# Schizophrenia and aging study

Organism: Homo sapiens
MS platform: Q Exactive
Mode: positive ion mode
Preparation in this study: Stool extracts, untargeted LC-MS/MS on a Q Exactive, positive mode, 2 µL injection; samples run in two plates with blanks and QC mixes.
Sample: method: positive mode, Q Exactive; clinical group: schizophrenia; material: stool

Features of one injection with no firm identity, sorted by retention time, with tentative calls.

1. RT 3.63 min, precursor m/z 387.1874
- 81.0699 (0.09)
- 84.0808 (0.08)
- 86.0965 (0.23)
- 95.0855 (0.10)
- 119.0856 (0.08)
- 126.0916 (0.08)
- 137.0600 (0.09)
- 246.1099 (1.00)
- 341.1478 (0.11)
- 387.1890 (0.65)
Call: Ion formula probably C19H28N2NaO5+. This scan alone may not settle the call. Estimated probability 0.59.
Peak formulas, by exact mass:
81.0699 C6H9+
84.0808 C5H10N+
86.0965 C5H12N+
95.0855 C7H11+
119.0856 C9H11+
126.0916 C7H12NO+
137.0600 C8H9O2+
246.1099 C12H17NNaO3+
341.1478 C17H22N2NaO4+ (C2H6O lost)
387.1890 precursor

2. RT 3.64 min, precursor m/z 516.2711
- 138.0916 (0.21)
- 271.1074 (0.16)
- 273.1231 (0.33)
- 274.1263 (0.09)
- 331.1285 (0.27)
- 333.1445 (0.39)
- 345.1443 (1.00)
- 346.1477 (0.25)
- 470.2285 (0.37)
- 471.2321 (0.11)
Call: Precursor loses C2H6O to 470.2285. Small ions: 138.0916 C8H12NO+. No formula scored well. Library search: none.

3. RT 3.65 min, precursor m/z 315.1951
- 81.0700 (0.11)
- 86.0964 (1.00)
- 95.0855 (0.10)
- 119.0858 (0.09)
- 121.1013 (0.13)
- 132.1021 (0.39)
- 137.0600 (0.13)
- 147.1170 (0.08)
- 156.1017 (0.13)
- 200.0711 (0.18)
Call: Small ions: 147.1170 C11H15+, 137.0600 C8H9O2+, 121.1013 C9H13+, 119.0858 C9H11+, 95.0855 C7H11+, 86.0964 C5H12N+, 81.0700 C6H9+. Often a marker: 86.0964 (leucine or isoleucine immonium); isomers are possible. No formula scored well. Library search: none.

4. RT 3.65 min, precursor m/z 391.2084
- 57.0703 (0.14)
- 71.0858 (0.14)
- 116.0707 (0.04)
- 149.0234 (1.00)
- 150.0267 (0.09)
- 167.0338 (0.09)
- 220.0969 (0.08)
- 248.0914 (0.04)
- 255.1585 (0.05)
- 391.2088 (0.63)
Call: Ion formula probably C20H32NaO6+. Estimated probability 0.67.
Peak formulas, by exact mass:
57.0703 C4H9+
71.0858 C5H11+
149.0234 C8H5O3+
167.0338 C8H7O4+
255.1585 C14H23O4+
391.2088 precursor

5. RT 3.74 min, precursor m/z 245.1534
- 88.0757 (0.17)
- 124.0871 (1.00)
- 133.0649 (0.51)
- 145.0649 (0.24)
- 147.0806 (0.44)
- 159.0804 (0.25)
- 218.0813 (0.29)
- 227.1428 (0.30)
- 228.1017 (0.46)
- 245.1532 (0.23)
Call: Precursor loses H2O to 227.1428. Small ions: 124.0871 C6H10N3+. No formula scored well. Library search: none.

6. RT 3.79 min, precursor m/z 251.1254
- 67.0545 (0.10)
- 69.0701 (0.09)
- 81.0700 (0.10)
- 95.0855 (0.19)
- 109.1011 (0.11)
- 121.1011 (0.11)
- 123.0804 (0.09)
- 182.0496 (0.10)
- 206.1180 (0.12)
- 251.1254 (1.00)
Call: Ion formula probably C12H20NaO4+. Another ion of the same compound would help confirm this. Estimated probability 0.63.
Peak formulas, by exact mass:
67.0545 C5H7+
69.0701 C5H9+
81.0700 C6H9+
95.0855 C7H11+
109.1011 C8H13+
121.1011 C9H13+
123.0804 C8H11O+
251.1254 precursor

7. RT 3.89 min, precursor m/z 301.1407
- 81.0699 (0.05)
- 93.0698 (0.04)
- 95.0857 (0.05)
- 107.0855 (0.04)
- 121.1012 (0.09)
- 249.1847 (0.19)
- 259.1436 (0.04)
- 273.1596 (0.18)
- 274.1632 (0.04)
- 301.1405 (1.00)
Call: Ion formula probably C16H22NaO4+. Estimated probability 0.53.
Peak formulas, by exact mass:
81.0699 C6H9+
93.0698 C7H9+
95.0857 C7H11+
107.0855 C8H11+
121.1012 C9H13+
301.1405 precursor

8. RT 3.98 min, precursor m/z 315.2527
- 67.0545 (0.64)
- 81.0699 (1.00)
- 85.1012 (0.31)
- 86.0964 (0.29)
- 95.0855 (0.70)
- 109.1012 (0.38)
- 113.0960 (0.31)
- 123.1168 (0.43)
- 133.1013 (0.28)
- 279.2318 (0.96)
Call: Precursor loses 2 H2O to 279.2318. Small ions: 123.1168 C9H15+, 113.0960 C7H13O+, 109.1012 C8H13+, 95.0855 C7H11+, 86.0964 C5H12N+, 85.1012 C6H13+, 81.0699 C6H9+, 67.0545 C5H7+. Often a marker: 86.0964 (leucine or isoleucine immonium); isomers are possible. No formula scored well. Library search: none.

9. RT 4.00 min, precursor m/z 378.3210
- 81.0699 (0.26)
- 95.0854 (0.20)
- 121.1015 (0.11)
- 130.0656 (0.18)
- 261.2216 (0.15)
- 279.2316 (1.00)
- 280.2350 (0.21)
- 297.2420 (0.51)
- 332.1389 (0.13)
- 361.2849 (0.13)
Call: Likely formula C20H40O5 ([M+NH4]+, ion C20H44NO5+). Estimated probability 0.74.
Peak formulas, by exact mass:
81.0699 C6H9+
95.0854 C7H11+
121.1015 C9H13+
261.2216 C18H29O+
279.2316 C18H31O2+ (C2H13NO3 lost)
297.2420 C18H33O3+ (C2H11NO2 lost)

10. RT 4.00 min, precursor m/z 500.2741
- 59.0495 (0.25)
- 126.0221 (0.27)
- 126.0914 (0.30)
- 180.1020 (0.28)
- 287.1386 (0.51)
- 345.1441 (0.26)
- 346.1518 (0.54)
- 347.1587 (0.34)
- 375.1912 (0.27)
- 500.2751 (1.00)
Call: Ion formula probably C27H38N3O6+. Estimated probability 0.53.
Peak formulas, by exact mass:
59.0495 C3H7O+
126.0914 C7H12NO+
180.1020 C10H14NO2+
287.1386 C16H19N2O3+
345.1441 C18H21N2O5+
346.1518 C18H22N2O5+•
375.1912 C20H27N2O5+
500.2751 precursor

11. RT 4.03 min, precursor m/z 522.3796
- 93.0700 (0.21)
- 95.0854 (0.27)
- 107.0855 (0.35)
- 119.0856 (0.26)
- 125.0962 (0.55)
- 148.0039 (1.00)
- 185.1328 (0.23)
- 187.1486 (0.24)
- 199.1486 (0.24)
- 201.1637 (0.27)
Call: Small ions: 125.0962 C8H13O+, 119.0856 C9H11+, 107.0855 C8H11+, 95.0854 C7H11+, 93.0700 C7H9+. No formula scored well. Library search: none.

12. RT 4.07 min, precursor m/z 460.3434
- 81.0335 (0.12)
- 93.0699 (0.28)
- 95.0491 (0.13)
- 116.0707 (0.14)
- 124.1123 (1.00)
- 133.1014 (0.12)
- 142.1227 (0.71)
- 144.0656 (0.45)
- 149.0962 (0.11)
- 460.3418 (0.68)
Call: Small ions: 149.0962 C10H13O+, 144.0656 C6H10NO3+, 142.1227 C8H16NO+, 133.1014 C10H13+, 124.1123 C8H14N+, 116.0707 C5H10NO2+, 95.0491 C6H7O+, 93.0699 C7H9+, 81.0335 C5H5O+. Formula candidates: C28H46NO4+ (score 0.48, explains 100%). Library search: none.

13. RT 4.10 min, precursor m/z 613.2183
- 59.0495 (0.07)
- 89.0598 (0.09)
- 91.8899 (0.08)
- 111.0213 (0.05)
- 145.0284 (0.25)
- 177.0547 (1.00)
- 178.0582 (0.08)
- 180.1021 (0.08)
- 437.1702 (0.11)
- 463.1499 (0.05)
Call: Ion formula probably C34H33N2O9+. Estimated probability 0.63.
Peak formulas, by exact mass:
59.0495 C3H7O+
145.0284 C9H5O2+
177.0547 C10H9O3+
180.1021 C10H14NO2+
437.1702 C24H25N2O6+
463.1499 C25H23N2O7+

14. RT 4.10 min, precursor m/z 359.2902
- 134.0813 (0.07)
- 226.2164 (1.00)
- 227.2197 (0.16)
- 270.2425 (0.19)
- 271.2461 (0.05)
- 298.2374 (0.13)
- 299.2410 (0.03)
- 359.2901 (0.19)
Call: Ion formula probably C19H39N2O4+. Estimated probability 0.51.
Peak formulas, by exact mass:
134.0813 C5H12NO3+
226.2164 C14H28NO+
270.2425 C16H32NO2+ (C3H7NO2 lost)
298.2374 C17H32NO3+ (C2H7NO lost)
359.2901 precursor
Candidates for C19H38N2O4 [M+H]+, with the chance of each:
CCCCCCCCCCCC(=O)NCCN(CCO)CCC(=O)O 0.20
CCCCCCCCCCCC(=O)NCCN(CCO)C(C)C(=O)O 0.06
not listed 0.74

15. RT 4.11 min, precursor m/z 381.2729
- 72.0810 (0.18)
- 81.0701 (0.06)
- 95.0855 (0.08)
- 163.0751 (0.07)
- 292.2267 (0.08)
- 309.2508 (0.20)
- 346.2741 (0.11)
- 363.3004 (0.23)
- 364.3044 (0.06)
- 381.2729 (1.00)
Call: Small ions: 95.0855 C7H11+, 81.0701 C6H9+, 72.0810 C4H10N+. No formula scored well. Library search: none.

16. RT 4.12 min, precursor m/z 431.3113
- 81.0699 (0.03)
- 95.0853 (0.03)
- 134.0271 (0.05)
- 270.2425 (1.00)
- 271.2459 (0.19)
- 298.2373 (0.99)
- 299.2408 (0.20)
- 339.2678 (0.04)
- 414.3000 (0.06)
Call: Ion formula probably C22H43N2O6+. Estimated probability 0.55.
Peak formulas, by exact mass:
270.2425 C16H32NO2+
298.2373 C17H32NO3+

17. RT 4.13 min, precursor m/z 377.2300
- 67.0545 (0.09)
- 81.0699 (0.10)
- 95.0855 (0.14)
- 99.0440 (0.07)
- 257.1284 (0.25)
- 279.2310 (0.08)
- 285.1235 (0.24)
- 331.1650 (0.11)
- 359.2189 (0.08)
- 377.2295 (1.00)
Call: Precursor loses H2O to 359.2189. Small ions: 99.0440 C5H7O2+, 95.0855 C7H11+, 81.0699 C6H9+, 67.0545 C5H7+. No formula scored well. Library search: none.

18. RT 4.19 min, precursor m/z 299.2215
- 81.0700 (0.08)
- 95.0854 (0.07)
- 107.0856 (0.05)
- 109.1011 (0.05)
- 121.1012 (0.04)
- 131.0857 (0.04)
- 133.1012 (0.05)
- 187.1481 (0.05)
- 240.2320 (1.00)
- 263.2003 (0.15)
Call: Ion formula probably C17H31O4+. Much of the strong signal is not assigned to this ion.

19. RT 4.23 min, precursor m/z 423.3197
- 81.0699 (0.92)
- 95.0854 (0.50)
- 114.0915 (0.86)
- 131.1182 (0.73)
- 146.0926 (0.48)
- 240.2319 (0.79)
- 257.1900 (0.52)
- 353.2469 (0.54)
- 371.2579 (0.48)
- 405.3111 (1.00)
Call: Likely formula C24H42N2O4 ([M+H]+, ion C24H43N2O4+). This scan alone may not settle the call. Estimated probability 0.76.
Peak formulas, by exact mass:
81.0699 C6H9+
95.0854 C7H11+
114.0915 C6H12NO+
131.1182 C6H15N2O+
240.2319 C15H30NO+
405.3111 C24H41N2O3+ (H2O lost)

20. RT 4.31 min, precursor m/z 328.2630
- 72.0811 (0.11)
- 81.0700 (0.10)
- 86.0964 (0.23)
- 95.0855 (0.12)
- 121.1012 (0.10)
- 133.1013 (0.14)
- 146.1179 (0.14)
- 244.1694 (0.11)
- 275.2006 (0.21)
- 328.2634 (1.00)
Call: Small ions: 133.1013 C10H13+, 121.1012 C9H13+, 95.0855 C7H11+, 86.0964 C5H12N+, 81.0700 C6H9+, 72.0811 C4H10N+. Often a marker: 86.0964 (leucine or isoleucine immonium); isomers are possible. No formula scored well. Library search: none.

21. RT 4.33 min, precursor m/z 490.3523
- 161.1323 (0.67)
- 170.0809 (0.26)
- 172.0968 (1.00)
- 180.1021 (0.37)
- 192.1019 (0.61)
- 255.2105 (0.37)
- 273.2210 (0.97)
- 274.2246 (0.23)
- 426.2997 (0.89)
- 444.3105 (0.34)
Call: Likely formula C29H47NO5 ([M+H]+, ion C29H48NO5+). Likely class: Steroids and steroid derivatives. Estimated probability 0.73.
Peak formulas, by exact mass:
161.1323 C12H17+
170.0809 C8H12NO3+
172.0968 C8H14NO3+
180.1021 C10H14NO2+
192.1019 C11H14NO2+
255.2105 C19H27+
273.2210 C19H29O+
426.2997 C27H40NO3+ (C2H8O2 lost)
444.3105 C27H42NO4+ (C2H6O lost)

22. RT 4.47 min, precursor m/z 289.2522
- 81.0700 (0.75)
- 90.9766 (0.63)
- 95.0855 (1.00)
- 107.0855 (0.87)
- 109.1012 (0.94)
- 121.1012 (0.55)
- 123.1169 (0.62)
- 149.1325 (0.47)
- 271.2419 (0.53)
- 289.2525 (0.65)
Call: Precursor loses H2O to 271.2419. Small ions: 149.1325 C11H17+, 123.1169 C9H15+, 121.1012 C9H13+, 109.1012 C8H13+, 107.0855 C8H11+, 95.0855 C7H11+, 81.0700 C6H9+. No formula scored well. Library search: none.

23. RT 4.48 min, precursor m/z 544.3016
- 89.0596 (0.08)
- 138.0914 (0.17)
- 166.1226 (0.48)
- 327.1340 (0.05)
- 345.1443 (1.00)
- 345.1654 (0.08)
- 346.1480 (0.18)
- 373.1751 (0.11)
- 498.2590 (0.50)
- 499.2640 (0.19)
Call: Precursor loses C2H6O to 498.2590. Small ions: 166.1226 C10H16NO+, 138.0914 C8H12NO+, 89.0596 C4H9O2+. Formula candidates: C29H42N3O7+ (score 0.35, explains 79%). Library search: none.

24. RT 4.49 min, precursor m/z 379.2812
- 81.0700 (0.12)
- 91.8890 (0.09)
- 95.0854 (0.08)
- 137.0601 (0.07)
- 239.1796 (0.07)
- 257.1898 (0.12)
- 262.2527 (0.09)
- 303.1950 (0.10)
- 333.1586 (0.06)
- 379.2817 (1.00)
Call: Small ions: 137.0601 C8H9O2+, 95.0854 C7H11+, 81.0700 C6H9+. No formula scored well. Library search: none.

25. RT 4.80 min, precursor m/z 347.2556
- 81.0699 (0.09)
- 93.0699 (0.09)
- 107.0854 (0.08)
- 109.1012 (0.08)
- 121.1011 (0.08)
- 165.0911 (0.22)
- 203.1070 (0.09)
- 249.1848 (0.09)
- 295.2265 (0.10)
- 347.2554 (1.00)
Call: Small ions: 121.1011 C9H13+, 109.1012 C8H13+, 107.0854 C8H11+, 93.0699 C7H9+, 81.0699 C6H9+. No formula scored well. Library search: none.

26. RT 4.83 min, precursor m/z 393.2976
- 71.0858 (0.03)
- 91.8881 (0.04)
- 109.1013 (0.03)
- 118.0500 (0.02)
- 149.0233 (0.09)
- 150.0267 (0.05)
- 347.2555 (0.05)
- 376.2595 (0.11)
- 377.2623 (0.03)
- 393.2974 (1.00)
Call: Ion formula probably C22H42NaO4+. Another ion of the same compound would help confirm this.

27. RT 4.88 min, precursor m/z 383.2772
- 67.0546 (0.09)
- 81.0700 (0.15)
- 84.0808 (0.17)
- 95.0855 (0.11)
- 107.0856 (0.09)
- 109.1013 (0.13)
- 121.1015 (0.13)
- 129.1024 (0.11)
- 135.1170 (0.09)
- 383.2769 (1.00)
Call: Small ions: 135.1170 C10H15+, 129.1024 C6H13N2O+, 121.1015 C9H13+, 109.1013 C8H13+, 107.0856 C8H11+, 95.0855 C7H11+, 84.0808 C5H10N+, 81.0700 C6H9+, 67.0546 C5H7+. Often a marker: 84.0808 (lysine or pipecolate immonium); isomers are possible. No formula scored well. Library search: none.

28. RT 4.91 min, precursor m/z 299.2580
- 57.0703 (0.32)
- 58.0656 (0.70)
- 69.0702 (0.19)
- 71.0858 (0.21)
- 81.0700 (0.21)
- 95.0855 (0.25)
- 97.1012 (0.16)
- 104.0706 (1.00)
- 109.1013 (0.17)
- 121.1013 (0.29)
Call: Ion formula C18H35O3+; adduct and structure open. Estimated probability 1.00.
Peak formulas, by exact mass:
57.0703 C4H9+
69.0702 C5H9+
71.0858 C5H11+
81.0700 C6H9+
95.0855 C7H11+
97.1012 C7H13+
109.1013 C8H13+
121.1013 C9H13+
Candidates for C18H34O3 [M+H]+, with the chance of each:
10-Oxooctadecanoic acid, CCCCCCCCC(=O)CCCCCCCCC(=O)O 0.06
FA 18:1+1O, CCCCCCCCC1OC1CCCCCCCC(=O)O 0.04
not listed 0.90

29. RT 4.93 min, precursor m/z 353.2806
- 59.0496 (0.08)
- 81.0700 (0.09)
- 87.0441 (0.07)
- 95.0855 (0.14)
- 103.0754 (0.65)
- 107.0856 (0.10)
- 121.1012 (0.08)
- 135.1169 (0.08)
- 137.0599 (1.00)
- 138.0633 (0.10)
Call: Small ions: 137.0599 C8H9O2+, 135.1169 C10H15+, 121.1012 C9H13+, 107.0856 C8H11+, 103.0754 C5H11O2+, 95.0855 C7H11+, 87.0441 C4H7O2+, 81.0700 C6H9+, 59.0496 C3H7O+. Formula candidates: C20H37N2O3+ (score 0.31, explains 95%). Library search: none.

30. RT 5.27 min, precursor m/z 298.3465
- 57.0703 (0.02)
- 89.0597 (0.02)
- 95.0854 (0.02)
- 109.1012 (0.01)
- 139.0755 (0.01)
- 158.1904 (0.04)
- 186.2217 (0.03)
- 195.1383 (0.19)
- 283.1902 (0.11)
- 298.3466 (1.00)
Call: Ion formula probably C20H44N+.

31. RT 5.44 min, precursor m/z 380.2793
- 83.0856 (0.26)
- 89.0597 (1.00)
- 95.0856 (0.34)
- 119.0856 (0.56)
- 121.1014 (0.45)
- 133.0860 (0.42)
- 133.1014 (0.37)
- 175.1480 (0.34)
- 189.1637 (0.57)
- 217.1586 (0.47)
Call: Likely formula C22H34O4 ([M+NH4]+, ion C22H38NO4+). Estimated probability 0.86.
Peak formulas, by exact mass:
83.0856 C6H11+
95.0856 C7H11+
119.0856 C9H11+
121.1014 C9H13+
133.1014 C10H13+
175.1480 C13H19+
189.1637 C14H21+
217.1586 C15H21O+

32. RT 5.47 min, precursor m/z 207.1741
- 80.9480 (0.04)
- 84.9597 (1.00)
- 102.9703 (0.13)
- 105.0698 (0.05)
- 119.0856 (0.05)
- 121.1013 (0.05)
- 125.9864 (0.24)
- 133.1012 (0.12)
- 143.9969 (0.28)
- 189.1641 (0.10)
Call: Ion formula C14H23O+; adduct and structure open. Much of the strong signal is not assigned to this ion.

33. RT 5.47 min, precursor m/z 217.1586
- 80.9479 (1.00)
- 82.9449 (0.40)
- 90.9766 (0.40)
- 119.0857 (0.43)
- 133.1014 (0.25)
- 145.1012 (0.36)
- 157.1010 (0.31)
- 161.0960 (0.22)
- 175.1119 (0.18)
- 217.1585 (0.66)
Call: Ion formula C15H21O+; adduct and structure open. Estimated probability 1.00.
Peak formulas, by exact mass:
119.0857 C9H11+ (C6H10O lost)
133.1014 C10H13+ (C5H8O lost)
145.1012 C11H13+ (C4H8O lost)
157.1010 C12H13+ (C3H8O lost)
161.0960 C11H13O+ (C4H8 lost)
175.1119 C12H15O+ (C3H6 lost)
217.1585 precursor

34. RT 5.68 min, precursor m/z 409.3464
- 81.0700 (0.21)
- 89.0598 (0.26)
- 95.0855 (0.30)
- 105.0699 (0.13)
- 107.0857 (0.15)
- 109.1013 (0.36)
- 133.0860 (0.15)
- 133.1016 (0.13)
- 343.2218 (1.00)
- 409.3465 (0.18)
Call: Ion formula C29H45O+; adduct and structure open. Another ion of the same compound would help confirm this. Estimated probability 0.96.
Peak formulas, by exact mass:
81.0700 C6H9+
95.0855 C7H11+
105.0699 C8H9+
107.0857 C8H11+
109.1013 C8H13+
133.1016 C10H13+
409.3465 precursor
